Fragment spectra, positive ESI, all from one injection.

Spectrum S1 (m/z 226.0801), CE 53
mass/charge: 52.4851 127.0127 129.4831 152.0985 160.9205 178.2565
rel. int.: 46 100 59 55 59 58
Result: Ion formula probably C12H15ClNO+. The selected precursor is its M+2 isotope peak. It comes off at 0.4 min.

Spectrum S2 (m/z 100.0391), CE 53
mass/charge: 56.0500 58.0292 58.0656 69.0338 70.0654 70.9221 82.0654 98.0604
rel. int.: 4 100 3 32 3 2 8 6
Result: Ion formula probably C4H6NO2+. Confidence 0.63. The spectrum may be mixed. It comes off at 0.4 min.
Fragment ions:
- 56.0500 C3H6N+ (CO2 lost)
- 58.0292 C2H4NO+ (C2H2O lost)

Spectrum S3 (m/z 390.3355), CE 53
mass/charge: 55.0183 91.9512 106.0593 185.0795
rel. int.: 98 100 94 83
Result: Ion formula probably C25H44NO2+. A better scan would help confirm this. Much of the strong signal is not assigned to this ion. It comes off at 0.4 min.

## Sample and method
Source: Rattus norvegicus
Acquired on: Thermo Q Exactive Orbitrap
Sample metadata: time: 3 weeks treatment; health: control (group housed); treatment: fluoxetine; dose: 15 mg/kg/day; material: serum; group: Control
Title: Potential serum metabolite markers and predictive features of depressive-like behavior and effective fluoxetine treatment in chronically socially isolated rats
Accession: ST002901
